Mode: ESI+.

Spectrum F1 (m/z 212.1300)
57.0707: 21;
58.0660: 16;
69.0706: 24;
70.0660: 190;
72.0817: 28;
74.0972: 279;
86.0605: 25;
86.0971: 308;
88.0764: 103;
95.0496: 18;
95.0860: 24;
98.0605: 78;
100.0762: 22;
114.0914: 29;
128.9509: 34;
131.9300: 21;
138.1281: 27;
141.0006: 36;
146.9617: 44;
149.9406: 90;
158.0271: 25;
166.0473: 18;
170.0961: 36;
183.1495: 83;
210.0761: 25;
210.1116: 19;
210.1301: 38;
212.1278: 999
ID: Fragments with one fitting formula: 138.1281 C9H16N+, 100.0762 C5H10NO+, 98.0605 C5H8NO+, 95.0860 C7H11+, 95.0496 C6H7O+, 88.0764 C4H10NO+, 86.0971 C5H12N+, 86.0605 C4H8NO+, 74.0972 C4H12N+, 70.0660 C4H8N+, 69.0706 C5H9+, 58.0660 C3H8N+, 57.0707 C4H9+. Retention time: 3.4 min.

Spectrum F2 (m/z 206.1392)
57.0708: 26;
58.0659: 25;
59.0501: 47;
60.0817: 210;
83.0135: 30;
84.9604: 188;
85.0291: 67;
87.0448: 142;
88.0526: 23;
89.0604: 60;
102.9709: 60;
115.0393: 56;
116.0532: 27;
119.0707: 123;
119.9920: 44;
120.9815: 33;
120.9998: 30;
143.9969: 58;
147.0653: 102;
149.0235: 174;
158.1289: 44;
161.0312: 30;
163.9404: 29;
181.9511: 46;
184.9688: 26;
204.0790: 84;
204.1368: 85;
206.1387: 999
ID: The ion is C9H20NO4+. Retention time: 3.5 min.

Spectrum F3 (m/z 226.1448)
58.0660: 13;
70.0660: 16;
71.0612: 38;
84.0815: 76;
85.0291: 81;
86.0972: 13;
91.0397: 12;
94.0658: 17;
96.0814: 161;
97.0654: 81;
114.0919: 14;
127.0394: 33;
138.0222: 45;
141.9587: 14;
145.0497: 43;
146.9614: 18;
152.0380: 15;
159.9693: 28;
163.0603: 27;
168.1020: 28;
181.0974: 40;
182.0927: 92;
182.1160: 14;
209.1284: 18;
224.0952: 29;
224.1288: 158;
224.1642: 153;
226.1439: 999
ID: Fragments with one fitting formula: 127.0394 C6H7O3+, 114.0919 C6H12NO+, 97.0654 C6H9O+, 96.0814 C6H10N+, 94.0658 C6H8N+, 91.0397 C3H7O3+, 86.0972 C5H12N+, 85.0291 C4H5O2+, 84.0815 C5H10N+, 70.0660 C4H8N+. Retention time: 3.5 min.

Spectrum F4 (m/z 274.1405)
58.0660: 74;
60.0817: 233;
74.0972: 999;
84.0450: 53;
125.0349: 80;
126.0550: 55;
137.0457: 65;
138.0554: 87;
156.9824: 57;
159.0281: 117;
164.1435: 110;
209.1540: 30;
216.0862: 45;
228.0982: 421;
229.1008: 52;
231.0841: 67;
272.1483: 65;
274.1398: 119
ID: Neutral losses: C2H6O to 228.0982. Formula candidates: C11H20N3O5+ (score 0.80, explains 51%). If right, neutral C11H19N3O5, [M+H]+. Assuming C11H20N3O5+: main product ions: 228.0982 C9H14N3O4+, 138.0554 C7H8NO2+, 137.0457 C4H9O5+, 126.0550 C6H8NO2+, 125.0349 C5H5N2O2+, 84.0450 C4H6NO+, 74.0972 C4H12N+, 60.0817 C3H10N+, 58.0660 C3H8N+. Retention time: 3.5 min.

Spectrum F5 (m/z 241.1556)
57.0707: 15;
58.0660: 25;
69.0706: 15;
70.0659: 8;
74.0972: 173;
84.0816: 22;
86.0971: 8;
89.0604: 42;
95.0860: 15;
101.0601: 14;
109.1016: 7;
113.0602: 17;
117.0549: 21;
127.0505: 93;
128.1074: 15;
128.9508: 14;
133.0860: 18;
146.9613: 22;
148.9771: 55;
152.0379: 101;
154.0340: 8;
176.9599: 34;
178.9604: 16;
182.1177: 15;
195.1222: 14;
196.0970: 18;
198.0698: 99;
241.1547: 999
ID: Best ion formula, uncertain: C12H21N2O3+. Estimated probability 0.68. Retention time: 3.6 min.
Peak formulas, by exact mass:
  57.0707 = C4H9+
  58.0660 = C3H8N+
  69.0706 = C5H9+
  70.0659 = C4H8N+
  74.0972 = C4H12N+
  84.0816 = C5H10N+
  86.0971 = C5H12N+
  95.0860 = C7H11+
  101.0601 = C5H9O2+
  109.1016 = C8H13+
  113.0602 = C6H9O2+
  117.0549 = C5H9O3+
  127.0505 = C5H7N2O2+
  128.1074 = C7H14NO+
  182.1177 = C10H16NO2+ (loss of C2H5NO)
  196.0970 = C10H14NO3+ (loss of C2H7N)
  241.1547 = C12H21N2O3+ (precursor)

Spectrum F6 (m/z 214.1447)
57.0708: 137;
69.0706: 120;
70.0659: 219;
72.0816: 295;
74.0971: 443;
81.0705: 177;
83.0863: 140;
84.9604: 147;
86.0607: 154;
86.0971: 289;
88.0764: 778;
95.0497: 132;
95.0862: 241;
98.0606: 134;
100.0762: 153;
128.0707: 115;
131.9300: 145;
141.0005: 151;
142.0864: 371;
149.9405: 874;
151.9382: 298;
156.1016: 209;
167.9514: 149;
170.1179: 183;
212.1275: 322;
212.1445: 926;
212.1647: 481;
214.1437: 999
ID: The ion is C11H20NO3+. Estimated probability 0.96. Retention time: 3.6 min.
Peak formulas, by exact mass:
  57.0708 = C4H9+
  69.0706 = C5H9+
  81.0705 = C6H9+
  83.0863 = C6H11+
  95.0497 = C6H7O+
  95.0862 = C7H11+
  156.1016 = C8H14NO2+ (loss of C3H6O)
  170.1179 = C9H16NO2+ (loss of C2H4O)
  214.1437 = C11H20NO3+ (precursor)

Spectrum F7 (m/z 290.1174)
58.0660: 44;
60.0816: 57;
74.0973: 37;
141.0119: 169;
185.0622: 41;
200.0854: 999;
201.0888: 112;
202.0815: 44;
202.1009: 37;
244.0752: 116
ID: Neutral losses: C2H6O to 244.0752. Fragments with one fitting formula: 60.0816 C3H10N+. Formula candidates: C11H20N3O4S+ (score 0.45, explains 66%). Retention time: 3.6 min.

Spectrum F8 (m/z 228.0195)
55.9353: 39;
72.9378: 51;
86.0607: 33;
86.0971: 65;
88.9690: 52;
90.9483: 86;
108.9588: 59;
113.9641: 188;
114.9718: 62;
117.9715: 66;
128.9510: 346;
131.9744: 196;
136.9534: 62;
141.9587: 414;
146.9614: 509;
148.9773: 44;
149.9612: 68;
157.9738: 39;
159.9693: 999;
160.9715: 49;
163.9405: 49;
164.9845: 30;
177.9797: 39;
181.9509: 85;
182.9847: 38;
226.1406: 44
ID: Likely inorganic or metal-containing ion. Estimated probability 0.80. Retention time: 3.6 min.

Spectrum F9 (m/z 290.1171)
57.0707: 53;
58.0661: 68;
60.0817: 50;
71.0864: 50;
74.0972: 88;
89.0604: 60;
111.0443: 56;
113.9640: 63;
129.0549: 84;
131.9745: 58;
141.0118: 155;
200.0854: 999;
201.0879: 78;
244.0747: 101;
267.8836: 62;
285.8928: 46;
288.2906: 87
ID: Neutral losses: C2H6O to 244.0747. Fragments with one fitting formula: 129.0549 C6H9O3+, 111.0443 C6H7O2+, 89.0604 C4H9O2+, 74.0972 C4H12N+, 71.0864 C5H11+, 57.0707 C4H9+. Formula candidates: C11H20N3O4S+ (score 0.27, explains 61%). Retention time: 3.7 min.

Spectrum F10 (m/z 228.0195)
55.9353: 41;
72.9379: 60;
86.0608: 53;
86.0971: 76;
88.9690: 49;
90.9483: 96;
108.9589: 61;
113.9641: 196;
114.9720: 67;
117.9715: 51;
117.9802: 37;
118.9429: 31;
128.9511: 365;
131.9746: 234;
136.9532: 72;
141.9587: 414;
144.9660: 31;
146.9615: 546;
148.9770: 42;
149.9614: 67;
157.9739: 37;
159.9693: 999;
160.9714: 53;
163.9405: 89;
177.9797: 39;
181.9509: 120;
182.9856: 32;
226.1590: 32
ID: Likely inorganic or metal-containing ion. Estimated probability 0.80. Retention time: 3.7 min.

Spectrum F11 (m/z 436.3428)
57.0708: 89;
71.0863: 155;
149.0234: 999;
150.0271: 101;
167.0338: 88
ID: Ion C26H46NO4+, likely [M+NH4]+ of C26H42O4; structure open. Class: Benzene and substituted derivatives. Estimated probability 0.92. Retention time: 3.8 min.
Peak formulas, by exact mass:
  57.0708 = C4H9+
  71.0863 = C5H11+
  149.0234 = C8H5O3+
  167.0338 = C8H7O4+
Chance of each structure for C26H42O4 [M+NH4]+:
  Dinonyl phthalate, CCCCCCCCCOC(=O)c1ccccc1C(=O)OCCCCCCCCC: 0.11
  Octyl decyl phthalate, CCCCCCCCCCOC(=O)c1ccccc1C(=O)OCCCCCCCC: 0.05
  1-O-heptyl 2-O-undecyl benzene-1,2-dicarboxylate, CCCCCCCCCCCOC(=O)c1ccccc1C(=O)OCCCCCCC: 0.04
  bis(2-ethylheptyl) benzene-1,2-dicarboxylate, CCCCCC(CC)COC(=O)c1ccccc1C(=O)OCC(CC)CCCCC: 0.03
  not listed: 0.77

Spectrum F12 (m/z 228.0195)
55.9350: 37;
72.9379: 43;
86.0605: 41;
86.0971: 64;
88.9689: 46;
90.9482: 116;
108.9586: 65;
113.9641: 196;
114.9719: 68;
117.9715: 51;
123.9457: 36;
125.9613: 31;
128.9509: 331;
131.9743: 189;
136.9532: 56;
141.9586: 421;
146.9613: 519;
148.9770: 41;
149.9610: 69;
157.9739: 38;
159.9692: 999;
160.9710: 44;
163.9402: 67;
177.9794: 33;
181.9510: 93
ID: Likely inorganic or metal-containing ion. Estimated probability 0.80. Retention time: 3.9 min.

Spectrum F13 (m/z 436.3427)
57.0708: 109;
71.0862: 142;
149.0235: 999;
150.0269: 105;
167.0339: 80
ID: Ion C26H46NO4+, likely [M+NH4]+ of C26H42O4; structure open. Class: Benzene and substituted derivatives. Estimated probability 0.92. Retention time: 4.0 min.
Peak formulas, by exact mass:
  57.0708 = C4H9+
  71.0862 = C5H11+
  149.0235 = C8H5O3+
  167.0339 = C8H7O4+
Chance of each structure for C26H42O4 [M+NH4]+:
  Dinonyl phthalate, CCCCCCCCCOC(=O)c1ccccc1C(=O)OCCCCCCCCC: 0.11
  Octyl decyl phthalate, CCCCCCCCCCOC(=O)c1ccccc1C(=O)OCCCCCCCC: 0.05
  1-O-heptyl 2-O-undecyl benzene-1,2-dicarboxylate, CCCCCCCCCCCOC(=O)c1ccccc1C(=O)OCCCCCCC: 0.04
  bis(2-ethylheptyl) benzene-1,2-dicarboxylate, CCCCCC(CC)COC(=O)c1ccccc1C(=O)OCC(CC)CCCCC: 0.03
  not listed: 0.77

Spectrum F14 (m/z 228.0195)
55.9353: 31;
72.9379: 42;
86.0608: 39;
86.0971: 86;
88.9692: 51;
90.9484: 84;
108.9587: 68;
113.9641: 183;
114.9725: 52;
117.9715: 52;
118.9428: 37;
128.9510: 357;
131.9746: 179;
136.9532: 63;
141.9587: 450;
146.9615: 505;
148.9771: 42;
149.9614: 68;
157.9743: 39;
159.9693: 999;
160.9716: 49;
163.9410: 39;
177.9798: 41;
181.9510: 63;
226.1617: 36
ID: Likely inorganic or metal-containing ion. Estimated probability 0.80. Retention time: 4.0 min.

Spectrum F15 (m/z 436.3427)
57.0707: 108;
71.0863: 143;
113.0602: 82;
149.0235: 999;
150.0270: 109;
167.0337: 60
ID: Ion C26H46NO4+, likely [M+NH4]+ of C26H42O4; structure open. Class: Benzene and substituted derivatives. Estimated probability 0.91. Retention time: 4.0 min.
Peak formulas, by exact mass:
  57.0707 = C4H9+
  71.0863 = C5H11+
  113.0602 = C6H9O2+
  149.0235 = C8H5O3+
  167.0337 = C8H7O4+
Chance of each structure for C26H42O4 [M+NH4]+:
  Dinonyl phthalate, CCCCCCCCCOC(=O)c1ccccc1C(=O)OCCCCCCCCC: 0.11
  Octyl decyl phthalate, CCCCCCCCCCOC(=O)c1ccccc1C(=O)OCCCCCCCC: 0.05
  1-O-heptyl 2-O-undecyl benzene-1,2-dicarboxylate, CCCCCCCCCCCOC(=O)c1ccccc1C(=O)OCCCCCCC: 0.04
  bis(2-ethylheptyl) benzene-1,2-dicarboxylate, CCCCCC(CC)COC(=O)c1ccccc1C(=O)OCC(CC)CCCCC: 0.03
  not listed: 0.77

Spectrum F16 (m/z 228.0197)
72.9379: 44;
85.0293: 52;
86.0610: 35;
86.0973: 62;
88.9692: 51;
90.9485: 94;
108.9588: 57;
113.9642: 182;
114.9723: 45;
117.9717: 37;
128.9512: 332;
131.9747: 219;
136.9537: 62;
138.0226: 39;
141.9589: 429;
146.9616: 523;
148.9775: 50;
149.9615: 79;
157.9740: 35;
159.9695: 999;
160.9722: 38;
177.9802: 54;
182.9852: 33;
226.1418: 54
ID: Likely inorganic or metal-containing ion. Estimated probability 0.80. Retention time: 4.1 min.

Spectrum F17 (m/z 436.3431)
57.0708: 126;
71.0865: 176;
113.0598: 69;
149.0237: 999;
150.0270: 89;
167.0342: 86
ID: Ion C26H46NO4+, likely [M+NH4]+ of C26H42O4; structure open. Class: Benzene and substituted derivatives. Estimated probability 0.91. Retention time: 4.1 min.
Peak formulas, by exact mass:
  57.0708 = C4H9+
  71.0865 = C5H11+
  113.0598 = C6H9O2+
  149.0237 = C8H5O3+
  167.0342 = C8H7O4+
Chance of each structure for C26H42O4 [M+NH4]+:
  Dinonyl phthalate, CCCCCCCCCOC(=O)c1ccccc1C(=O)OCCCCCCCCC: 0.11
  Octyl decyl phthalate, CCCCCCCCCCOC(=O)c1ccccc1C(=O)OCCCCCCCC: 0.05
  1-O-heptyl 2-O-undecyl benzene-1,2-dicarboxylate, CCCCCCCCCCCOC(=O)c1ccccc1C(=O)OCCCCCCC: 0.04
  bis(2-ethylheptyl) benzene-1,2-dicarboxylate, CCCCCC(CC)COC(=O)c1ccccc1C(=O)OCC(CC)CCCCC: 0.03
  not listed: 0.77

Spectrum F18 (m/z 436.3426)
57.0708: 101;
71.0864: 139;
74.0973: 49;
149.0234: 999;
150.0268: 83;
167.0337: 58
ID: Ion C26H46NO4+, likely [M+NH4]+ of C26H42O4; structure open. Class: Benzene and substituted derivatives. Estimated probability 0.91. Retention time: 4.2 min.
Peak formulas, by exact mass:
  57.0708 = C4H9+
  71.0864 = C5H11+
  149.0234 = C8H5O3+
  167.0337 = C8H7O4+
Chance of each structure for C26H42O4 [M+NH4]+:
  Dinonyl phthalate, CCCCCCCCCOC(=O)c1ccccc1C(=O)OCCCCCCCCC: 0.11
  Octyl decyl phthalate, CCCCCCCCCCOC(=O)c1ccccc1C(=O)OCCCCCCCC: 0.05
  1-O-heptyl 2-O-undecyl benzene-1,2-dicarboxylate, CCCCCCCCCCCOC(=O)c1ccccc1C(=O)OCCCCCCC: 0.04
  bis(2-ethylheptyl) benzene-1,2-dicarboxylate, CCCCCC(CC)COC(=O)c1ccccc1C(=O)OCC(CC)CCCCC: 0.03
  not listed: 0.77

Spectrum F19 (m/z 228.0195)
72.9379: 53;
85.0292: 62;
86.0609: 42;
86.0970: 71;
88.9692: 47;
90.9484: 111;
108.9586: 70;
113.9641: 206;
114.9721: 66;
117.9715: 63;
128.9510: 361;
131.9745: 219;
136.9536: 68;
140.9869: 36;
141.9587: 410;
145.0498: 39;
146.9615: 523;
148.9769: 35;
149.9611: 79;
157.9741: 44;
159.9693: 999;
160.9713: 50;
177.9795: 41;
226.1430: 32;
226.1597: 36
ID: Likely inorganic or metal-containing ion. Estimated probability 0.80. Retention time: 4.2 min.

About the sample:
Organism or sample type: Theonella swinhoei
Instrument: Q Exactive
Strain: yellow chemotype
Material: whole sponge
Title: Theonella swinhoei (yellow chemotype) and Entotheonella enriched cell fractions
